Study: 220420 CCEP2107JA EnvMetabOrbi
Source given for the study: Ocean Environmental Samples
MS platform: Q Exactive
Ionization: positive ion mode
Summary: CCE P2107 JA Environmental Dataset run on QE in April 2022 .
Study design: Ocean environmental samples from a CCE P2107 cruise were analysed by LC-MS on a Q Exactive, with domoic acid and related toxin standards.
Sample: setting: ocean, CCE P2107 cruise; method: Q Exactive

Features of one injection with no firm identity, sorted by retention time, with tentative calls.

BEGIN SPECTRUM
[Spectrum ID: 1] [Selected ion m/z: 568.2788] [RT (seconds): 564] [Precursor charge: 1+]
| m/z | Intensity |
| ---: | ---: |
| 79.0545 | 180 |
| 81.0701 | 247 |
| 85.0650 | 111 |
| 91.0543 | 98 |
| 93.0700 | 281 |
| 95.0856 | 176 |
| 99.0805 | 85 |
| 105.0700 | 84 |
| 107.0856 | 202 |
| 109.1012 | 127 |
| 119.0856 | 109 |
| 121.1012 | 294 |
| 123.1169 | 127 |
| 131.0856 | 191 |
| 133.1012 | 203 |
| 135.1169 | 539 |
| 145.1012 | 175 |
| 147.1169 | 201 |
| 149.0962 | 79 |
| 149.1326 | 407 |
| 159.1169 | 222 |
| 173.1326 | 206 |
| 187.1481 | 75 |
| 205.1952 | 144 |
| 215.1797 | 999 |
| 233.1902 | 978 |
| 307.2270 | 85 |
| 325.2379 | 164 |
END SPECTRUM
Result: A weak lead: SQMG 16:3, C25H42O11S, [M+NH4]+.
Peaks: 79.0545 C6H7+ | 81.0701 C6H9+ | 85.0650 C5H9O+ | 91.0543 C7H7+ | 93.0700 C7H9+ | 95.0856 C7H11+ | 99.0805 C6H11O+ | 105.0700 C8H9+ | 107.0856 C8H11+ | 109.1012 C8H13+ | 119.0856 C9H11+ | 121.1012 C9H13+ | 123.1169 C9H15+ | 135.1169 C10H15+ | 145.1012 C11H13+ | 147.1169 C11H15+ | 149.0962 C10H13O+ | 149.1326 C11H17+ | 159.1169 C12H15+ | 173.1326 C13H17+ | 187.1481 C14H19+ | 205.1952 C15H25+ | 215.1797 C16H23+ | 233.1902 C16H25O+ | 307.2270 C19H31O3+ | 325.2379 C19H33O4+

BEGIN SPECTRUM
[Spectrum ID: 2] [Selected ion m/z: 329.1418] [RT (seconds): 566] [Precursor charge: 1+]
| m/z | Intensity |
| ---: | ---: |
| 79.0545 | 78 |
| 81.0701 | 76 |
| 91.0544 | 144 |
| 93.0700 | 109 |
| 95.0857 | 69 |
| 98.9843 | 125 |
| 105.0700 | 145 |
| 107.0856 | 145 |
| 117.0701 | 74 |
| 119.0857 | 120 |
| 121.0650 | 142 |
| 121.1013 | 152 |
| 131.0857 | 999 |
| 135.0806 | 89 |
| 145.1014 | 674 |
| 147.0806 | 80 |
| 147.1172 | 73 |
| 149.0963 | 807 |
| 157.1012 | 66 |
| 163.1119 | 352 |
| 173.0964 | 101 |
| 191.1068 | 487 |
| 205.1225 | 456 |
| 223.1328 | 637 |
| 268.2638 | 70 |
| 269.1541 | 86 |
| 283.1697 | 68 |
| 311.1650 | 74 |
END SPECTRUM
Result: Formula candidates: C16H25O5S+ 0.61; C19H22ClN2O+ 0.38. The first would be C16H24O5S as [M+H]+. If C16H25O5S+: fragments: 223.1328 C13H19O3+, 205.1225 C13H17O2+, 191.1068 C12H15O2+, 173.0964 C12H13O+, 163.1119 C11H15O+, 157.1012 C12H13+, 149.0963 C10H13O+, 147.1172 C11H15+, 147.0806 C10H11O+, 145.1014 C11H13+, 135.0806 C9H11O+, 121.1013 C9H13+, 121.0650 C8H9O+, 119.0857 C9H11+, 117.0701 C9H9+, 107.0856 C8H11+, 105.0700 C8H9+, 95.0857 C7H11+, 93.0700 C7H9+, 91.0544 C7H7+, 81.0701 C6H9+, 79.0545 C6H7+. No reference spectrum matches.

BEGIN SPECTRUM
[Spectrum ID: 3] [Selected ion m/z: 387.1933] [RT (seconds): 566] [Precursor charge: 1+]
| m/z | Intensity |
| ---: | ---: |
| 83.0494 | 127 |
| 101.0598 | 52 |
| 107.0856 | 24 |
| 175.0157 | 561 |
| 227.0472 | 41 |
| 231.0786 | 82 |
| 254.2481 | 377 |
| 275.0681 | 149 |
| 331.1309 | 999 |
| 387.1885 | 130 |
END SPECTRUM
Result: Ion C21H27N2O5+, likely [M+H]+ of C21H26N2O5; structure open.

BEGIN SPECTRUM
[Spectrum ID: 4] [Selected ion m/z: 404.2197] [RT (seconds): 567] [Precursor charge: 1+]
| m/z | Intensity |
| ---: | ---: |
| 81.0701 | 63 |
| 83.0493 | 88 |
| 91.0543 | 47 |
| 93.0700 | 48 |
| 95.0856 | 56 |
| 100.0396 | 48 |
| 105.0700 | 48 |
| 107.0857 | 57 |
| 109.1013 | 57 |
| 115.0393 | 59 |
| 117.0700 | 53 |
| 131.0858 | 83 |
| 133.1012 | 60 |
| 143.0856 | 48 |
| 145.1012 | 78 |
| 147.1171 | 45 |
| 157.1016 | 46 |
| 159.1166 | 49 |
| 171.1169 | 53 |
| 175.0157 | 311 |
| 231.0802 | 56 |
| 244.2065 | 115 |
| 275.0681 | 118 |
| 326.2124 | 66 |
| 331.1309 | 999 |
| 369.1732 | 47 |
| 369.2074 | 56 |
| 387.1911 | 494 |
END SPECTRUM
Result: Likely metal adduct ion.

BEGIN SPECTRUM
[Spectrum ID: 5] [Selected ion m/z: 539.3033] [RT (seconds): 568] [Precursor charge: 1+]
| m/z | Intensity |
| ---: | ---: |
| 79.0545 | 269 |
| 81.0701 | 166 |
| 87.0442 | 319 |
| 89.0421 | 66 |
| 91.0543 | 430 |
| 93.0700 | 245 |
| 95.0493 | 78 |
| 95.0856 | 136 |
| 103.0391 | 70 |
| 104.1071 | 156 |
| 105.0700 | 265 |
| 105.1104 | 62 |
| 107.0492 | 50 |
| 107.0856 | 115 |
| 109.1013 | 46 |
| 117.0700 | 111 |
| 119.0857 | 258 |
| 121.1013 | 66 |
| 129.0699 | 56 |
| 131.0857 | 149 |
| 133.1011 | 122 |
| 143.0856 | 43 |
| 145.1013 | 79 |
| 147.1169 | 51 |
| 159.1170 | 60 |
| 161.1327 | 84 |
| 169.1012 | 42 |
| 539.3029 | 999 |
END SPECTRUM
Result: By mass alone: 169.1012 C13H13+, 161.1327 C12H17+, 159.1170 C12H15+, 147.1169 C11H15+, 145.1013 C11H13+, 143.0856 C11H11+, 129.0699 C10H9+, 121.1013 C9H13+, 119.0857 C9H11+, 117.0700 C9H9+, 109.1013 C8H13+, 107.0856 C8H11+, 107.0492 C7H7O+, 105.0700 C8H9+, 104.1071 C5H14NO+, 103.0391 C4H7O3+, 95.0856 C7H11+, 95.0493 C6H7O+, 93.0700 C7H9+, 91.0543 C7H7+, 87.0442 C4H7O2+, 81.0701 C6H9+, 79.0545 C6H7+. Commonly read as 104.1071 (choline), 91.0543 (benzyl or tropylium), though other structures fit. Formula: undetermined. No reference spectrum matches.

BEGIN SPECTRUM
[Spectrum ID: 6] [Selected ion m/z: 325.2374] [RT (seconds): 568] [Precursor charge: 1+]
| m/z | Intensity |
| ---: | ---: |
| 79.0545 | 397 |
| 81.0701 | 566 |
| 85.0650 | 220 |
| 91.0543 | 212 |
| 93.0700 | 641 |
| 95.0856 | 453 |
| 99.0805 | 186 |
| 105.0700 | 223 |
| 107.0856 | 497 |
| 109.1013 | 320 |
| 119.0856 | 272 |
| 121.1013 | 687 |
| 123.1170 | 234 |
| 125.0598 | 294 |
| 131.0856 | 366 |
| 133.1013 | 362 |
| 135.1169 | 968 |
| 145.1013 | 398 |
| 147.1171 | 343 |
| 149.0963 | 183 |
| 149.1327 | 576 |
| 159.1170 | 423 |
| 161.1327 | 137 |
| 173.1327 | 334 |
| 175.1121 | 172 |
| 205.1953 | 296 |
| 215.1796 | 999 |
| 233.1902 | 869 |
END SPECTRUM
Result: Probably MG 16:3, C19H32O4, as [M+H]+.
Peaks: 79.0545 C6H7+ | 81.0701 C6H9+ | 85.0650 C5H9O+ | 91.0543 C7H7+ | 93.0700 C7H9+ | 95.0856 C7H11+ | 99.0805 C6H11O+ | 105.0700 C8H9+ | 107.0856 C8H11+ | 109.1013 C8H13+ | 119.0856 C9H11+ | 121.1013 C9H13+ | 123.1170 C9H15+ | 125.0598 C7H9O2+ | 135.1169 C10H15+ (loss of C9H18O4) | 145.1013 C11H13+ (loss of C8H20O4) | 147.1171 C11H15+ (loss of C8H18O4) | 149.0963 C10H13O+ (loss of C9H20O3) | 149.1327 C11H17+ (loss of C8H16O4) | 159.1170 C12H15+ (loss of C7H18O4) | 161.1327 C12H17+ (loss of C7H16O4) | 173.1327 C13H17+ (loss of C6H16O4) | 175.1121 C12H15O+ (loss of C7H18O3) | 205.1953 C15H25+ (loss of C4H8O4) | 215.1796 C16H23+ (loss of C3H10O4) | 233.1902 C16H25O+ (loss of C3H8O3)

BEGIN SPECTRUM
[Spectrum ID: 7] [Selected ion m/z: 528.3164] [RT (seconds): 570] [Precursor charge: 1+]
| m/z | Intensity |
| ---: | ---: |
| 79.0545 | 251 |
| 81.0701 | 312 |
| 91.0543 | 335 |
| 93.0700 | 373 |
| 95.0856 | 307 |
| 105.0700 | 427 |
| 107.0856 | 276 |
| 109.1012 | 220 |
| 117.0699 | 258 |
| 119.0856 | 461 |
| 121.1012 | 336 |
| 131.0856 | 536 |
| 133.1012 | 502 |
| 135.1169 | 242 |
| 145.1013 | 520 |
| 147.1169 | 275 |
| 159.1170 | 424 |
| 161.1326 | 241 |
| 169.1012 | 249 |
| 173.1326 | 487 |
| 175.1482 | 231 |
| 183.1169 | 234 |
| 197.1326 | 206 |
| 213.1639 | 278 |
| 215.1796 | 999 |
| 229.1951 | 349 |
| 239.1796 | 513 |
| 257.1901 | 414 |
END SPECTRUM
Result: Ion formula probably C27H46NO9+.
Peaks: 79.0545 C6H7+ | 81.0701 C6H9+ | 91.0543 C7H7+ | 93.0700 C7H9+ | 95.0856 C7H11+ | 105.0700 C8H9+ | 107.0856 C8H11+ | 109.1012 C8H13+ | 117.0699 C9H9+ | 119.0856 C9H11+ | 121.1012 C9H13+ | 135.1169 C10H15+ | 145.1013 C11H13+ | 147.1169 C11H15+ | 159.1170 C12H15+ | 161.1326 C12H17+ | 169.1012 C13H13+ | 173.1326 C13H17+ | 175.1482 C13H19+ | 183.1169 C14H15+ | 197.1326 C15H17+ | 213.1639 C16H21+ | 215.1796 C16H23+ | 229.1951 C17H25+ | 239.1796 C18H23+ | 257.1901 C18H25O+

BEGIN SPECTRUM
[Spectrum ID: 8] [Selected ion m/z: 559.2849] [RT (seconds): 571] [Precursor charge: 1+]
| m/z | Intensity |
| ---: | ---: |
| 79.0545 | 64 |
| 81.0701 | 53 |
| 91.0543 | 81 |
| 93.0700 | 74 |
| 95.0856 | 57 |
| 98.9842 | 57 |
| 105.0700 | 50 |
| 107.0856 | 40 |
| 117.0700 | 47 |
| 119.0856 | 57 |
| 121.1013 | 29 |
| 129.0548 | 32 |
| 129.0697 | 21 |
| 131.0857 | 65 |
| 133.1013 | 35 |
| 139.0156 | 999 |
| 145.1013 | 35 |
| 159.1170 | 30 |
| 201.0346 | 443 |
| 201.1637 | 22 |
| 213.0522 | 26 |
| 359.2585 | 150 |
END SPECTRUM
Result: Ion formula probably C28H48O7PS+.
Peaks: 79.0545 C6H7+ | 81.0701 C6H9+ | 91.0543 C7H7+ | 93.0700 C7H9+ | 95.0856 C7H11+ | 98.9842 H4O4P+ | 105.0700 C8H9+ | 107.0856 C8H11+ | 117.0700 C9H9+ | 119.0856 C9H11+ | 139.0156 C3H8O4P+ | 359.2585 C23H35O3+

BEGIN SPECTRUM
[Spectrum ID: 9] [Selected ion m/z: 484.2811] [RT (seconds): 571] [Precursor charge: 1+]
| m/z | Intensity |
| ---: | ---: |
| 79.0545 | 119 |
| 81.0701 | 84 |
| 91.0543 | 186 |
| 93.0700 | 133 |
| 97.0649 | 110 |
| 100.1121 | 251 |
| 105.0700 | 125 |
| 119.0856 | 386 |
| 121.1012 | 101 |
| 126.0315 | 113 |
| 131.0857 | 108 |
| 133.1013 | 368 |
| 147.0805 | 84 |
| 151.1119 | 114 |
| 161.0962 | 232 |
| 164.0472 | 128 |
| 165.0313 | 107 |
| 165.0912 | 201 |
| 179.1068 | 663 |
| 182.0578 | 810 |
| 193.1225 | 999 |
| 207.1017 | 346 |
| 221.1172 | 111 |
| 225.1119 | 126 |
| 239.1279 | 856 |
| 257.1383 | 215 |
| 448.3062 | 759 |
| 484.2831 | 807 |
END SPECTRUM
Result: Ion formula probably C27H38N3O5+. This spectrum alone may not be enough to confirm it.
Chance of each structure for C27H37N3O5 [M+H]+: CC(=O)NCCCCN(CCCNC(=O)CCc1ccc(O)cc1)C(=O)CCc1ccc(O)cc1 34% | none of these 66%
Peaks: 79.0545 C6H7+ | 81.0701 C6H9+ | 91.0543 C7H7+ | 93.0700 C7H9+ | 97.0649 C6H9O+ | 100.1121 C6H14N+ | 105.0700 C8H9+ | 119.0856 C9H11+ | 121.1012 C9H13+ | 126.0315 C6H6O3+• | 147.0805 C10H11O+ | 151.1119 C10H15O+ | 161.0962 C11H13O+ | 164.0472 C9H8O3+• | 165.0912 C10H13O2+ | 179.1068 C11H15O2+ | 182.0578 C9H10O4+• | 193.1225 C12H17O2+ | 207.1017 C12H15O3+ | 221.1172 C13H17O3+ | 225.1119 C12H17O4+ | 239.1279 C13H19O4+ | 257.1383 C13H21O5+ | 484.2831 C27H38N3O5+ precursor

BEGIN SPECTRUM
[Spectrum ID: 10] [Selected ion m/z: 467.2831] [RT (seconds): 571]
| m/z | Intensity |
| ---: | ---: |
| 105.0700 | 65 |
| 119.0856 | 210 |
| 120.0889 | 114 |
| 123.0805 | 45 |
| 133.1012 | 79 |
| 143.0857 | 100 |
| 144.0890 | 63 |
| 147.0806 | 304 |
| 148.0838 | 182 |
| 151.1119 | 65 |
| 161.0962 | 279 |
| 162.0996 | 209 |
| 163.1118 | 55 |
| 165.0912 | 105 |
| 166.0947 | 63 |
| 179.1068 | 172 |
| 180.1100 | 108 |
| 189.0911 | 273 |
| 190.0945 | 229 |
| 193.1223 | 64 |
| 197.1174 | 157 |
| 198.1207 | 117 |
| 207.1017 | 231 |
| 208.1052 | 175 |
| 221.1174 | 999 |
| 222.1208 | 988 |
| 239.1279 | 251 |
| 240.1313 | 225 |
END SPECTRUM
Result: Ion C25H40NO7+, likely [M+NH4]+ of C25H36O7; structure open. What was isolated is the M+1 isotope of that ion.

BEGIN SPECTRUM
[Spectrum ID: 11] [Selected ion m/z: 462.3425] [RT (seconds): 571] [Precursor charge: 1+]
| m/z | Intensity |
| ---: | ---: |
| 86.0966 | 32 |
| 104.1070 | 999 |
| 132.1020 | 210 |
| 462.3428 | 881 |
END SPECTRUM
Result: Tentatively LDGCC 14:0, CCCCCCCCCCCCCC(=O)OCC(O)COC(OCC[N+](C)(C)C)C(=O)[O-] or a related isomer (C24H47NO7, [M+H]+).
Chance of each structure for C24H47NO7 [M+H]+: LDGCC 14:0, CCCCCCCCCCCCCC(=O)OCC(O)COC(OCC[N+](C)(C)C)C(=O)[O-] 63% | none of these 37%
Peaks: 104.1070 C5H14NO+ | 132.1020 C6H14NO2+ | 462.3428 C24H48NO7+ precursor

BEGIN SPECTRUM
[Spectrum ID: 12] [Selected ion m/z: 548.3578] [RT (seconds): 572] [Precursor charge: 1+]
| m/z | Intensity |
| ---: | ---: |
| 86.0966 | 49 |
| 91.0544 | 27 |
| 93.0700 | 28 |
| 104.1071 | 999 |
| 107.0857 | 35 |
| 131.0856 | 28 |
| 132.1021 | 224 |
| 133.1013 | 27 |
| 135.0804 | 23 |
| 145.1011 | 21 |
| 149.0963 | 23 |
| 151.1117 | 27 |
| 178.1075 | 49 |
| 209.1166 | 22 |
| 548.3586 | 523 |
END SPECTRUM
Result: Formula candidates: C31H50NO7+ 0.76. If C31H50NO7+: fragments: 178.1075 C7H16NO4+, 132.1021 C6H14NO2+, 104.1071 C5H14NO+, 86.0966 C5H12N+. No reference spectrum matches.

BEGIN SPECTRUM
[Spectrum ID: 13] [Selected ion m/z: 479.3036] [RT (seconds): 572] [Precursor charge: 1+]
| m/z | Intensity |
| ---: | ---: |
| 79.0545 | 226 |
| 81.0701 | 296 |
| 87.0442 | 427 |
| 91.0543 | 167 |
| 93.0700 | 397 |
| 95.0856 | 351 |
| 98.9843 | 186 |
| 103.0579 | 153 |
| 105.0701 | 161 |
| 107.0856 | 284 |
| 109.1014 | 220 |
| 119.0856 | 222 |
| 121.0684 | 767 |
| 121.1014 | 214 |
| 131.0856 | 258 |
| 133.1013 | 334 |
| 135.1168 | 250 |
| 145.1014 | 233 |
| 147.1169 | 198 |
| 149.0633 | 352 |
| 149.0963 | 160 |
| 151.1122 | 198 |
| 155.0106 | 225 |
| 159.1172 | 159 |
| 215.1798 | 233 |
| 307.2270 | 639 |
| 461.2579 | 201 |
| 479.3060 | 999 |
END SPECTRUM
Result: By mass alone: 159.1172 C12H15+, 151.1122 C10H15O+, 149.0963 C10H13O+, 147.1169 C11H15+, 145.1014 C11H13+, 135.1168 C10H15+, 121.1014 C9H13+, 119.0856 C9H11+, 109.1014 C8H13+, 107.0856 C8H11+, 105.0701 C8H9+, 95.0856 C7H11+, 93.0700 C7H9+, 91.0543 C7H7+, 87.0442 C4H7O2+, 81.0701 C6H9+, 79.0545 C6H7+. Commonly read as 91.0543 (benzyl or tropylium), though other structures fit. Formula: undetermined. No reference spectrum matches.

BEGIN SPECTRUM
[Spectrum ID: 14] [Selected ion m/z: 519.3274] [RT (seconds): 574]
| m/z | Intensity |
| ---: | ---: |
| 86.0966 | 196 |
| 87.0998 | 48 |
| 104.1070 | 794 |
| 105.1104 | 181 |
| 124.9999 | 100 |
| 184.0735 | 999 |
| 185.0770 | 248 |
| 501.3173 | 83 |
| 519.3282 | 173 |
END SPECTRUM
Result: Probably LPC 18:3, C26H48NO7P, as [M+H]+. What was isolated is the M+1 isotope of that ion.

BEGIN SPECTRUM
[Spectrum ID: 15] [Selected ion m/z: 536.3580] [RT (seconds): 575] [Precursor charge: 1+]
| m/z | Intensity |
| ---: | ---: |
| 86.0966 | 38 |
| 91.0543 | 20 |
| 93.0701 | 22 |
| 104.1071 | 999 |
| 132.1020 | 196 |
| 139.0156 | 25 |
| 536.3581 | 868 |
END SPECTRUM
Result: Likely LDGCC 20:5, CCC=CCC=CCC=CCC=CCC=CCCCC(=O)OCC(O)COC(OCC[N+](C)(C)C)C(=O)[O-] or a close isomer (C30H49NO7, [M+H]+). This scan alone may not settle the call.
Peaks: 104.1071 C5H14NO+ | 132.1020 C6H14NO2+ | 536.3581 C30H50NO7+ precursor

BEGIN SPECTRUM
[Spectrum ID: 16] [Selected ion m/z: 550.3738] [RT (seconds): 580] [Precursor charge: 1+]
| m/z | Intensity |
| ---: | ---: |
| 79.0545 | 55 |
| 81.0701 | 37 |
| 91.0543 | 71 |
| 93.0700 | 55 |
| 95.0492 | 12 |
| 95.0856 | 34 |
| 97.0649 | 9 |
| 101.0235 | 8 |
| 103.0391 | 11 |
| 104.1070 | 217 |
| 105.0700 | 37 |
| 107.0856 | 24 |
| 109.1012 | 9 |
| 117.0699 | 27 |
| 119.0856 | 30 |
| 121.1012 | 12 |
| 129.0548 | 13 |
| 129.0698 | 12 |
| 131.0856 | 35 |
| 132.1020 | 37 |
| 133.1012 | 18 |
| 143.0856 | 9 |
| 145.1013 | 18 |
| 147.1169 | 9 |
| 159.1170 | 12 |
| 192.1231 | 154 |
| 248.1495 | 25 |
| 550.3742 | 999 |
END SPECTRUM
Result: Ion formula probably C31H52NO7+.
Peaks: 79.0545 C6H7+ | 81.0701 C6H9+ | 91.0543 C7H7+ | 93.0700 C7H9+ | 95.0492 C6H7O+ | 95.0856 C7H11+ | 97.0649 C6H9O+ | 103.0391 C4H7O3+ | 104.1070 C5H14NO+ | 105.0700 C8H9+ | 107.0856 C8H11+ | 109.1012 C8H13+ | 117.0699 C9H9+ | 119.0856 C9H11+ | 121.1012 C9H13+ | 129.0548 C6H9O3+ | 129.0698 C10H9+ | 132.1020 C6H14NO2+ | 143.0856 C11H11+ | 145.1013 C11H13+ | 147.1169 C11H15+ | 159.1170 C12H15+ | 192.1231 C8H18NO4+ | 248.1495 C11H22NO5+ | 550.3742 C31H52NO7+ precursor

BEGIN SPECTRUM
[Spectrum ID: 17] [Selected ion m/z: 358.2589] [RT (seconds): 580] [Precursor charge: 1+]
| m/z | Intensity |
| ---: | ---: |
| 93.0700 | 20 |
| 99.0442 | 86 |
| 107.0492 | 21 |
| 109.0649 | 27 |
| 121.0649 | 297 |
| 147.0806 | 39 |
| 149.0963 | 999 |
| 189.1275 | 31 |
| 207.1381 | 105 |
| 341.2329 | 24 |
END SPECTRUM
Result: Ion formula probably C19H36NO5+. This scan alone may not settle the call.
Peaks: 99.0442 C5H7O2+ | 121.0649 C8H9O+ | 149.0963 C10H13O+

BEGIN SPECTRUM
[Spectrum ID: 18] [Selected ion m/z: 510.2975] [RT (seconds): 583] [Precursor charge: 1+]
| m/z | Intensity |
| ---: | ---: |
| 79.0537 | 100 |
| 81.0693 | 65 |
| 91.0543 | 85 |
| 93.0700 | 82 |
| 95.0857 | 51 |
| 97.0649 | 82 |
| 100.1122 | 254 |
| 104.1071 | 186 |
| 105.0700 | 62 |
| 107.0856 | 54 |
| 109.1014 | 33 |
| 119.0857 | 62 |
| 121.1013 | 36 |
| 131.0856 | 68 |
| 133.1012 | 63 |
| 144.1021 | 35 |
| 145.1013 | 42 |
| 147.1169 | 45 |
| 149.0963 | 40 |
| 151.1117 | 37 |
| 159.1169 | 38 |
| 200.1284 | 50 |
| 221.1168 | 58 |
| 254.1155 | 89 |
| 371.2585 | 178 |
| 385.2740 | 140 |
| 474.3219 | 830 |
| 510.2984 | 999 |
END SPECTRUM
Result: Mass differences fit HCl to 474.3219. By mass alone: 147.1169 C11H15+, 145.1013 C11H13+, 119.0857 C9H11+, 107.0856 C8H11+, 105.0700 C8H9+, 104.1071 C5H14NO+, 100.1122 C6H14N+, 97.0649 C6H9O+, 95.0857 C7H11+, 93.0700 C7H9+, 91.0543 C7H7+. Commonly read as 104.1071 (choline), though other structures fit. Formula: undetermined. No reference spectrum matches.

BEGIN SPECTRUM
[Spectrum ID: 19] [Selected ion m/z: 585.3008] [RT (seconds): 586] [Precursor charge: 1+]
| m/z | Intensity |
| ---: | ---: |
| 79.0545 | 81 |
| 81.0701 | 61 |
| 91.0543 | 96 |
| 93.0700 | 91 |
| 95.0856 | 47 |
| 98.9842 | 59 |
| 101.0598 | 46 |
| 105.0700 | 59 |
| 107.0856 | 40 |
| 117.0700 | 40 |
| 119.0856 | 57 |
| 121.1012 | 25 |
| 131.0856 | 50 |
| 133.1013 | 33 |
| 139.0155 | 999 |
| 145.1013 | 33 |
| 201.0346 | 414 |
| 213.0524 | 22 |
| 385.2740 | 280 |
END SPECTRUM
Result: By mass alone: 119.0856 C9H11+, 105.0700 C8H9+, 93.0700 C7H9+, 91.0543 C7H7+, 81.0701 C6H9+, 79.0545 C6H7+. Formula: undetermined. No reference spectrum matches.
